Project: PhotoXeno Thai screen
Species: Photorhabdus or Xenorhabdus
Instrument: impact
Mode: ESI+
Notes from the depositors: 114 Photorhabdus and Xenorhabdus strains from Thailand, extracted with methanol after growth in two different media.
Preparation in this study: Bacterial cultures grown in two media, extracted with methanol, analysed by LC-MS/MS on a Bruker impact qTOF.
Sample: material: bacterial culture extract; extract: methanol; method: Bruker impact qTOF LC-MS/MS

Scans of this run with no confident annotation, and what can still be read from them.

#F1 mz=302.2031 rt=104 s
* 96.087; I=6
* 104.053; I=10
* 105.070; I=6 "C8H9+"
* 109.075; I=6 "C6H9N2+"
* 112.084; I=9
* 120.079; I=13 "C8H10N+"
* 125.070; I=5 "C6H9N2O+"
* 126.101; I=5 "C6H12N3+"
* 128.106; I=100 "C7H14NO+"
* 129.068; I=6 "C10H9+"
* 129.101; I=52 "C6H13N2O+"
* 130.086; I=97 "C6H12NO2+"
* 131.088; I=9
* 136.061; I=57 "C4H10NO4+"
* 137.065; I=27
* 147.113; I=68 "C6H15N2O2+"
* 155.114; I=5
* 164.031; I=6
* 164.997; I=19
* 165.101; I=6 "C9H13N2O+"
* 175.087; I=9
* 182.078; I=6
* 182.954; I=5
* 186.129; I=6
* 192.993; I=7
* 219.110; I=6
* 238.165; I=5
* 260.199; I=7
Result: Tentative composition C14H28N3O4+. Class: Carboxylic acids and derivatives.

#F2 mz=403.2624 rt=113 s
* 97.074; I=5 "C5H9N2+"
* 98.082; I=11
* 99.091; I=75 "C5H11N2+"
* 100.074; I=32 "C5H10NO+"
* 124.086; I=7 "C6H10N3+"
* 125.107; I=7 "C7H13N2+"
* 128.106; I=67 "C7H14NO+"
* 129.107; I=5
* 141.114; I=11
* 142.097; I=23 "C6H12N3O+"
* 153.102; I=24 "C8H13N2O+"
* 156.102; I=42 "C8H14NO2+"
* 157.104; I=4
* 170.129; I=29
* 195.124; I=23
* 199.142; I=3
* 212.150; I=4 "C9H18N5O+"
* 213.135; I=10
* 214.051; I=22
* 227.140; I=12
* 325.223; I=39 "C16H29N4O3+"
* 326.228; I=7
* 367.246; I=65 "C17H31N6O3+"
* 368.248; I=13
* 385.256; I=100 "C17H33N6O4+"
* 386.259; I=18
* 387.264; I=4
* 403.268; I=15 "precursor"
Result: Tentative composition C17H35N6O5+. This ion alone may not settle the call.

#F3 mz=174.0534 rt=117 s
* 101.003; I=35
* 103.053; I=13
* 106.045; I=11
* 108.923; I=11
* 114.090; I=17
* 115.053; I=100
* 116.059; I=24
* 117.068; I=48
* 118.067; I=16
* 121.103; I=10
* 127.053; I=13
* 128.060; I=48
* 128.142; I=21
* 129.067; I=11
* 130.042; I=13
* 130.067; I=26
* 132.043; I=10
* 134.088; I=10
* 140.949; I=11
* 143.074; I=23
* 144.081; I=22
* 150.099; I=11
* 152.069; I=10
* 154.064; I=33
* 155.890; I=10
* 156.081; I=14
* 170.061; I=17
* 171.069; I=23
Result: Tentative composition C10H8NO2+. Much of the strong signal is not assigned to this ion.

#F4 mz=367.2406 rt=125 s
* 99.090; I=12 "C5H11N2+"
* 104.052; I=15
* 109.074; I=14 "C6H9N2+"
* 111.044; I=11 "C6H7O2+"
* 112.085; I=27 "C5H10N3+"
* 115.085; I=12 "C5H11N2O+"
* 118.063; I=19 "C8H8N+"
* 122.059; I=19 "C7H8NO+"
* 126.102; I=46 "C6H12N3+"
* 129.053; I=10
* 129.102; I=14 "C6H13N2O+"
* 134.956; I=13
* 135.091; I=36 "C8H11N2+"
* 140.080; I=11 "C6H10N3O+"
* 159.091; I=10 "C10H11N2+"
* 164.072; I=41
* 168.102; I=12 "C9H14NO2+"
* 181.095; I=26 "C9H13N2O2+"
* 185.129; I=10 "C9H17N2O2+"
* 230.165; I=13 "C14H20N3+"
* 239.186; I=21 "C12H23N4O+"
* 253.166; I=18 "C12H21N4O2+"
* 256.213; I=14 "C12H26N5O+"
* 283.225; I=18 "C13H27N6O+"
* 284.206; I=10 "C13H26N5O2+"
* 286.207; I=100
* 286.707; I=26
* 301.234; I=15 "C13H29N6O2+"
Result: Tentative composition C17H31N6O3+. This ion alone may not settle the call.

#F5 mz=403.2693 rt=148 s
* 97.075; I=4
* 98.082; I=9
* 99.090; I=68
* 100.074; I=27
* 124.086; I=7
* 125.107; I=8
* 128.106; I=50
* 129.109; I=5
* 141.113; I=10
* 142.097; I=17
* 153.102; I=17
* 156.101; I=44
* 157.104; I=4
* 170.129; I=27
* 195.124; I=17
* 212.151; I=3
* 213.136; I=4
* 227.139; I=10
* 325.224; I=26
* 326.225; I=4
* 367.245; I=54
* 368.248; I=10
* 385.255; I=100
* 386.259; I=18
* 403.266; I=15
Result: Mass differences fit 2 H2O to 367.245, C6H6 to 325.224. By mass alone: 99.090 C5H11N2+. Formula candidates: C22H35N4O3+ (score 0.38, explains 90%).

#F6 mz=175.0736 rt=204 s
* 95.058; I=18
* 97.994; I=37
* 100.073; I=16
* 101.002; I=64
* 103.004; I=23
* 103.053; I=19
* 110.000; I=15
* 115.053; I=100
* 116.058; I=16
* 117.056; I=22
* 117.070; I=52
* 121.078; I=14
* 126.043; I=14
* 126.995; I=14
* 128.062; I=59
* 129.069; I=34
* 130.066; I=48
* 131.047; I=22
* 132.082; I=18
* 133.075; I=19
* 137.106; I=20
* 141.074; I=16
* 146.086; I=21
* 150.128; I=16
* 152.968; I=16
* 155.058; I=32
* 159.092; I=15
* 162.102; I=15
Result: Ion C11H11O2+, likely [M+H]+ of C11H10O2; structure open. Much of the strong signal is not assigned to this ion.

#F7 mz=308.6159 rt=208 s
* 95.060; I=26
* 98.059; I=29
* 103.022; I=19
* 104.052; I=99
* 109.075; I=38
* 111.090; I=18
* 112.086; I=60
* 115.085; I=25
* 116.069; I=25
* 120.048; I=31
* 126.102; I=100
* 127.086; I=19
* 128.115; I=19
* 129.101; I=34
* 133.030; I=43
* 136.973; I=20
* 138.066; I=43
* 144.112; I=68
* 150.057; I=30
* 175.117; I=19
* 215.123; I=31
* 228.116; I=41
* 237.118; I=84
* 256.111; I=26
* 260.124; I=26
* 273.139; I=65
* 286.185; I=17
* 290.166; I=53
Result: No confident match or formula.

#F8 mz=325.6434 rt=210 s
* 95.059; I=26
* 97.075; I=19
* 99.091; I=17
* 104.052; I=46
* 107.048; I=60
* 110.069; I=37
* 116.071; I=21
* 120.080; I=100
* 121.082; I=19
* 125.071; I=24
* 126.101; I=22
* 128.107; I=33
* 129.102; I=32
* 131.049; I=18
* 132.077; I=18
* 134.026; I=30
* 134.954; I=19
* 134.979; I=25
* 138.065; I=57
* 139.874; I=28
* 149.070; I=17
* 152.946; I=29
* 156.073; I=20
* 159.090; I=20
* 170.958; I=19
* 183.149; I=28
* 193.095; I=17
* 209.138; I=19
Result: By mass alone: 116.071 C5H10NO2+, 99.091 C5H11N2+.

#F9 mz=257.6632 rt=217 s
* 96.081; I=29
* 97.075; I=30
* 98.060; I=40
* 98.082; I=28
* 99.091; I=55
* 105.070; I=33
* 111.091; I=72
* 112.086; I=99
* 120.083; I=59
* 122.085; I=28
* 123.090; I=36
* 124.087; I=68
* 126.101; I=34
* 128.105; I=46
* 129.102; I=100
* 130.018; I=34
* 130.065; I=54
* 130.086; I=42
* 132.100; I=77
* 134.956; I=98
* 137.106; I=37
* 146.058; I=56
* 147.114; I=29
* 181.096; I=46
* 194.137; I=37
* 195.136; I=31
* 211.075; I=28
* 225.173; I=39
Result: Unassigned.

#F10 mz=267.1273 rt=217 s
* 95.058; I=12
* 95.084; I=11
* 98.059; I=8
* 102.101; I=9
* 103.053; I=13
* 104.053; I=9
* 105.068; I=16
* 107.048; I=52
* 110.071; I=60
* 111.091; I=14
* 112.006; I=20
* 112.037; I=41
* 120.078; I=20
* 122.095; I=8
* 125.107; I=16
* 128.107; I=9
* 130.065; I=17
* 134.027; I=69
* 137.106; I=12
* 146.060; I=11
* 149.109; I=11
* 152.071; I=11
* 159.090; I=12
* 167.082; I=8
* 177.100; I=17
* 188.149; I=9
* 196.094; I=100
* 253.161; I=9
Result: By mass alone: 102.101 C4H12N3+.

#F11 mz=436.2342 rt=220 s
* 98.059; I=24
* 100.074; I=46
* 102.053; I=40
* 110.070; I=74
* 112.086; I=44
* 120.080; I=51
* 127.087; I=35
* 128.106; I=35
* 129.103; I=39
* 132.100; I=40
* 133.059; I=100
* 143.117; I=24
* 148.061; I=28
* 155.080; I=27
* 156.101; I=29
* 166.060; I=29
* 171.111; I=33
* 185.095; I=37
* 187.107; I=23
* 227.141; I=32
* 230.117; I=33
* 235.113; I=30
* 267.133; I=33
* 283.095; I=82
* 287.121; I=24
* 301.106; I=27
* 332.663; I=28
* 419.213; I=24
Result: By mass alone: 129.103 C6H13N2O+, 102.053 C4H8NO2+.

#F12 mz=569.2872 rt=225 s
* 101.070; I=6 "C4H9N2O+"
* 126.054; I=12 "C6H8NO2+"
* 128.106; I=23 "C7H14NO+"
* 134.026; I=11
* 156.076; I=9 "C6H10N3O2+"
* 156.101; I=22 "C8H14NO2+"
* 162.022; I=6
* 171.109; I=6
* 183.151; I=6
* 193.132; I=24 "C11H17N2O+"
* 195.071; I=6 "C4H11N4O5+"
* 211.144; I=12 "C11H19N2O2+"
* 212.100; I=9
* 225.085; I=6
* 245.114; I=37
* 248.150; I=6
* 252.181; I=100
* 253.184; I=12
* 267.132; I=8
* 279.134; I=7
* 283.098; I=7
* 310.125; I=10
* 315.141; I=6
* 325.136; I=8
* 325.193; I=12
* 338.167; I=10
* 421.765; I=7
* 569.289; I=14 "precursor"
Result: Ion C25H41N6O9+, likely [M+H]+ of C25H40N6O9; structure open. Class: Peptidomimetics. This scan alone may not settle the call.

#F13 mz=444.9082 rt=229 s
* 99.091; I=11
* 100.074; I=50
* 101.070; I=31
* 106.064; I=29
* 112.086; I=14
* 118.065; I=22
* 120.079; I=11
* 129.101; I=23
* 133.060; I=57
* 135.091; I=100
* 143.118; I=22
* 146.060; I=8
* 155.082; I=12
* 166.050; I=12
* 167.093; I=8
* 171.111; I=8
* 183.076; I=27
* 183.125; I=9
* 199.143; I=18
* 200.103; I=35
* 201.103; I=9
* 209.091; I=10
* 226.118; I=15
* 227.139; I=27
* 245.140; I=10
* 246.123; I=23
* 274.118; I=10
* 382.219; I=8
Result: By mass alone: 101.070 C4H9N2O+, 99.091 C5H11N2+.

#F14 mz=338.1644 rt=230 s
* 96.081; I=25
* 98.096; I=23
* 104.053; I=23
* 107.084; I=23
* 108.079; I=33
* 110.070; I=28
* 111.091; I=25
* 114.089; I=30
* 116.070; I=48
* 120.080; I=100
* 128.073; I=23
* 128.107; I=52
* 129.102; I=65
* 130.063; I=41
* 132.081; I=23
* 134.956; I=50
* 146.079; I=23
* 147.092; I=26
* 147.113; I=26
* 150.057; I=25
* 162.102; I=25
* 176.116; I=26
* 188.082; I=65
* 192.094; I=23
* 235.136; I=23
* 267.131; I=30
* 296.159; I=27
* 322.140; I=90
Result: By mass alone: 146.079 C6H12NO3+, 116.070 C5H10NO2+, 98.096 C6H12N+, 96.081 C6H10N+.

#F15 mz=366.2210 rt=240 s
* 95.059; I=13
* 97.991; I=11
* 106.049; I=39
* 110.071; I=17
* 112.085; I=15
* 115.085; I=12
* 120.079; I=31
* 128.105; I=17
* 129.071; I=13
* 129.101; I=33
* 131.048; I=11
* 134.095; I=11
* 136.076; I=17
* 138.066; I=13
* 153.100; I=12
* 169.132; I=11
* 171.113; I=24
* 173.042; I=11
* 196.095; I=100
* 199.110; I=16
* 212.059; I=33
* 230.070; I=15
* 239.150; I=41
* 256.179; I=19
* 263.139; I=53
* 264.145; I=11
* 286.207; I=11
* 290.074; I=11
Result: By mass alone: 115.085 C5H11N2O+, 106.049 C3H8NO3+.

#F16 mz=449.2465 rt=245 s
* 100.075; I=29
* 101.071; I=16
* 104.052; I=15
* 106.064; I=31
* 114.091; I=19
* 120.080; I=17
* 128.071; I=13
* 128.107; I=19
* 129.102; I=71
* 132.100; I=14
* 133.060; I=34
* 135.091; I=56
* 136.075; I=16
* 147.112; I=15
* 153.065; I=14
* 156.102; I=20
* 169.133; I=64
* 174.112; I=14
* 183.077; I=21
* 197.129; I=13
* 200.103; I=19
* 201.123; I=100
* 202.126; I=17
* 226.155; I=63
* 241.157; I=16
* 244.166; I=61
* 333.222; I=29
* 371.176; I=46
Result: By mass alone: 101.071 C4H9N2O+. Formula candidates: C20H37N2O9+ (score 0.08, explains 97%).

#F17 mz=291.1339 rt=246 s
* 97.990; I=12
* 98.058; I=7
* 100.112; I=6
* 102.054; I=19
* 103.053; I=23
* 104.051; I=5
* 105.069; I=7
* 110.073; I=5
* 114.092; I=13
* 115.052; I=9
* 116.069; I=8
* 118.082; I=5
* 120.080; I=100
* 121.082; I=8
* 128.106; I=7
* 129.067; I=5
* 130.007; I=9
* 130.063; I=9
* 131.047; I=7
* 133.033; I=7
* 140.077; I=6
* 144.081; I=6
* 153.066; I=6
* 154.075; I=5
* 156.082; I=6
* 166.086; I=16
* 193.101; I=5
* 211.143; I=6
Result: By mass alone: 116.069 C5H10NO2+, 102.054 C4H8NO2+, 100.112 C6H14N+.

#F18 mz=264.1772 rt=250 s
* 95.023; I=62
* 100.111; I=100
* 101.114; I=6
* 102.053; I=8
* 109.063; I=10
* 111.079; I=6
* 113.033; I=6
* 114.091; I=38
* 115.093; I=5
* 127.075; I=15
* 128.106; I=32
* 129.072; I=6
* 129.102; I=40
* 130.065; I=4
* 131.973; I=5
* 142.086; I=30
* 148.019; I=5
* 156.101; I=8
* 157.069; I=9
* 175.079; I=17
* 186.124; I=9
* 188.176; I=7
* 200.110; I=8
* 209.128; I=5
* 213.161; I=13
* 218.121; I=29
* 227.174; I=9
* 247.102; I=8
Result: By mass alone: 102.053 C4H8NO2+, 100.111 C6H14N+.

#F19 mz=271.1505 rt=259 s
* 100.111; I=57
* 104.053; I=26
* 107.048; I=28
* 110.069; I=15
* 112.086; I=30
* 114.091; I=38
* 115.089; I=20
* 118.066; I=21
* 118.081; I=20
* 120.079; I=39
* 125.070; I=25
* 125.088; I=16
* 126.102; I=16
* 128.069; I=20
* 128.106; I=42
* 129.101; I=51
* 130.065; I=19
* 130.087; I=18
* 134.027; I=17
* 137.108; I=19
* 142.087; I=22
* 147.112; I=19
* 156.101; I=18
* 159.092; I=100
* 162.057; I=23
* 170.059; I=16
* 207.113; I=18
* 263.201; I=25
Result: By mass alone: 137.108 C8H13N2+, 100.111 C6H14N+.
